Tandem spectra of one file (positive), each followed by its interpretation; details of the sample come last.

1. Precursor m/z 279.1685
84.0802   4 C5H10N+ (loss of C10H13NO3)
91.0545   11 C7H7+ (loss of C8H16N2O3)
93.0704   5 C7H9+ (loss of C8H14N2O3)
103.0545   47 C8H7+ (loss of C7H16N2O3)
107.0543   4
108.0427   4
116.0481   4
117.0576   5
118.0648   11 C8H8N+ (loss of C7H15NO3)
119.0516   4
119.0704   5
120.0805   100 C8H10N+ (loss of C7H13NO3)
121.0827   12
124.0847   3
136.0746   4 C8H10NO+ (loss of C7H13NO2)
146.0568   8
155.0826   3
160.0746   5 C10H10NO+ (loss of C5H13NO2)
162.0530   3
164.0332   3
188.0267   3
200.0352   6
Assignment: Tentatively 2-[[(2S)-2-amino-3-phenylpropanoyl]amino]hexanoic acid, CCCCC(NC(=O)C(N)Cc1ccccc1)C(=O)O or a related isomer (C15H22N2O3, [M+H]+). Class: Carboxylic acids and derivatives. Elutes at 3.3 min.

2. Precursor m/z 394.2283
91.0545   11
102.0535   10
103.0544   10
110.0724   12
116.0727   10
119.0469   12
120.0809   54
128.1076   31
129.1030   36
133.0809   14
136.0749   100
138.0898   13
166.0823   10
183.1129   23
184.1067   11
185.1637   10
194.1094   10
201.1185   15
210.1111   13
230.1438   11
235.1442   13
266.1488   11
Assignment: Low-mass fragments fit 120.0809 C8H10N+, 103.0544 C8H7+, 91.0545 C7H7+. Elutes at 3.2 min.

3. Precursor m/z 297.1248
91.0543   12 C7H7+
97.0404   8
103.0545   24 C8H7+ (loss of C6H14N2O3S)
106.0618   10
107.0749   8
110.0706   19
120.0516   11
120.0803   100 C8H10N+ (loss of C6H11NO3S)
122.0677   6
131.0556   6
135.0866   8
136.0778   17 C5H14NOS+ (loss of C9H7NO2)
147.0406   7
150.0566   6
158.0374   6
175.1272   6
211.1510   7
213.0989   11
234.0856   7
249.0761   9
264.1043   7
279.9514   6
Assignment: Tentative composition C14H21N2O3S+. Elutes at 3.1 min.

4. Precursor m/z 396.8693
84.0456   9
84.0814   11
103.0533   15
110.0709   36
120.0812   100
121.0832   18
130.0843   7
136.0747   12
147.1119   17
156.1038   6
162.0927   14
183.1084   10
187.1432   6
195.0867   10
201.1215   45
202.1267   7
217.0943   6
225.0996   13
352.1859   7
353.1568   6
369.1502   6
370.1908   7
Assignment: Low-mass fragments fit 147.1119 C6H15N2O2+, 110.0709 C5H8N3+, 103.0533 C8H7+. Elutes at 3.1 min.

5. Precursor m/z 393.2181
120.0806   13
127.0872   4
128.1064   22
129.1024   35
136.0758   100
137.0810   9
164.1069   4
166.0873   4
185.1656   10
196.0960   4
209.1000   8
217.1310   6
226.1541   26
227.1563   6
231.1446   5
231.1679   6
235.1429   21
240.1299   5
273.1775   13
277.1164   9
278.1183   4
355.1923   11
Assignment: Low-mass fragments fit 136.0758 C8H10NO+, 129.1024 C6H13N2O+, 128.1064 C7H14NO+, 120.0806 C8H10N+. Elutes at 3.3 min.

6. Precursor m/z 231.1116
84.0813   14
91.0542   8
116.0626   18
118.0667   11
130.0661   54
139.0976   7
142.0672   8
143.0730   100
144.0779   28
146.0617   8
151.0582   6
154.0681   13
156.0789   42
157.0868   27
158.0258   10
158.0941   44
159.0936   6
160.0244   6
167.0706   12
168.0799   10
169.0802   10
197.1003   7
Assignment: Composition C13H15N2O2+; not identified further. This scan alone may not settle the call. Some main peaks are unassigned, so the spectrum may be mixed. Elutes at 3.0 min.

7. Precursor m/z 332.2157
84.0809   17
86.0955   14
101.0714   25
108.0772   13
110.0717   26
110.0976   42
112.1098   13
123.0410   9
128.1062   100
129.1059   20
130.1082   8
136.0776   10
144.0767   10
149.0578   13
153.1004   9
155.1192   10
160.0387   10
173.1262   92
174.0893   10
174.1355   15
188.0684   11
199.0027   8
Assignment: Low-mass fragments fit 86.0955 C5H12N+, 84.0809 C5H10N+. Elutes at 3.0 min.

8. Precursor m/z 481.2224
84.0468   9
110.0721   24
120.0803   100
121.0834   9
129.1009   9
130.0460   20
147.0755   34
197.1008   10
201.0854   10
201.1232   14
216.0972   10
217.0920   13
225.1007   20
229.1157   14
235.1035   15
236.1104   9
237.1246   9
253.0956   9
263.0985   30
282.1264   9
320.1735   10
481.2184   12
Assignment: Low-mass fragments fit 147.0755 C5H11N2O3+, 120.0803 C8H10N+. Elutes at 3.1 min.

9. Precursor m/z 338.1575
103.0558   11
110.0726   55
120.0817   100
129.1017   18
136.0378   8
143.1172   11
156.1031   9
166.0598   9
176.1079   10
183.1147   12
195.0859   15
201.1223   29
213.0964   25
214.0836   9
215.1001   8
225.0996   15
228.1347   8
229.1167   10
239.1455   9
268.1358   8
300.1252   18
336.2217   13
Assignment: Low-mass fragments fit 143.1172 C7H15N2O+, 129.1017 C6H13N2O+. Elutes at 3.1 min.

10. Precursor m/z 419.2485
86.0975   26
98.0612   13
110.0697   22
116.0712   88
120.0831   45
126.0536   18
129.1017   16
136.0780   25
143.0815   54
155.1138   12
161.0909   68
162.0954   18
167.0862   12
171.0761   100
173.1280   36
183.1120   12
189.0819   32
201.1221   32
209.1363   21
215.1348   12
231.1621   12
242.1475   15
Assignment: Low-mass fragments fit 173.1280 C8H17N2O2+, 171.0761 C7H11N2O3+, 161.0909 C6H13N2O3+, 143.0815 C6H11N2O2+, 129.1017 C6H13N2O+. Elutes at 3.1 min.

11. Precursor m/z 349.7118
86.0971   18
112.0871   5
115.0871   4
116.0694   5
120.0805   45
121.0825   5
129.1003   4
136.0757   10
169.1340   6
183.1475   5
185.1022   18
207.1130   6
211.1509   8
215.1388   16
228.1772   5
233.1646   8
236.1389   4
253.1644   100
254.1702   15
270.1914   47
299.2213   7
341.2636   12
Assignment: Low-mass fragments fit 136.0757 C8H10NO+, 120.0805 C8H10N+. Elutes at 3.2 min.

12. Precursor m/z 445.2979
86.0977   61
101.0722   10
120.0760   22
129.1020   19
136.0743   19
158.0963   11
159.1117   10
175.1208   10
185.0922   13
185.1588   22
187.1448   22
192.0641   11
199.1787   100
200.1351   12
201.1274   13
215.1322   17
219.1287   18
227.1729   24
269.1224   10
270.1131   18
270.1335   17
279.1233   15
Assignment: Tentative composition C21H41N4O6+. This scan alone may not settle the call. Elutes at 3.2 min.

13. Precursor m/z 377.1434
94.0670   6
95.0583   5
103.0538   5 C8H7+
110.0699   6
120.0784   20
132.0773   9
145.0786   6
159.0930   5
166.0860   9 C9H12NO2+
172.0862   62 C10H10N3+
181.0710   5
185.1042   7
198.0623   8
200.0842   15
216.0768   25 C11H10N3O2+ (loss of C6H11NO4)
217.0853   6 C13H13O3+ (loss of C4H8N4O3)
218.0846   7
233.1688   10
234.1652   9
243.0870   100 C12H11N4O2+ (loss of C5H10O4)
244.0885   12
377.1478   12 C17H21N4O6+ (precursor)
Assignment: [M+H]+ of C17H20N4O6; best candidate, uncertain: Riboflavin, Cc1cc2nc3c(=O)[nH]c(=O)nc-3n(CC(O)C(O)C(O)CO)c2cc1C. Class: Pteridines and derivatives. Elutes at 3.2 min.
Possible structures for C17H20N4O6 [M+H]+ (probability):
  Riboflavin, Cc1cc2nc3c(=O)[nH]c(=O)nc-3n(CC(O)C(O)C(O)CO)c2cc1C, p=0.58
  Cc1ccc2c(nc3c(=O)[nH]c(=O)nc-3n2CC(O)C(O)C(O)CO)c1C, p=0.07
  not listed, p=0.35

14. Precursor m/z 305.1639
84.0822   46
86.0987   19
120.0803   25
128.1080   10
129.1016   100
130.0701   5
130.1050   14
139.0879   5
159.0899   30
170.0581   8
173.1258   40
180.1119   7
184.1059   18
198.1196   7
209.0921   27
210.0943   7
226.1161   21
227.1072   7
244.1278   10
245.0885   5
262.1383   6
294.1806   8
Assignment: Low-mass fragments fit 129.1016 C6H13N2O+, 120.0803 C8H10N+. Elutes at 3.2 min.

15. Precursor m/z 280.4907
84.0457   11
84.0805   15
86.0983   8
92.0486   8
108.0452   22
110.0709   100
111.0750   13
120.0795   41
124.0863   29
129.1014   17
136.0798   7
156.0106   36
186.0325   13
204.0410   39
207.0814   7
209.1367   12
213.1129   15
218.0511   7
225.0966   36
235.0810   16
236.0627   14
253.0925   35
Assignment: No confident match or formula. Elutes at 3.0 min.

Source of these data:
Listed for the study as a whole: Homo sapiens, Bacteria
Mass spectrometer: Orbitrap Fusion
Preparation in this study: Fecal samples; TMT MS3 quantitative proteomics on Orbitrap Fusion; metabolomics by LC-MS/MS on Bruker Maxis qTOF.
Study design: Fecal samples from patients with ulcerative colitis of varying endoscopic severity were profiled by metabolomics and TMT metaproteomics. The design compares severity groups (UC 1 to 5) based on clinical endoscopic scores.
Study: UC Severity Multiomics MSV000082094
Keywords: Ulcerative Colitis, Metaproteomics, Quantitative Proteomics
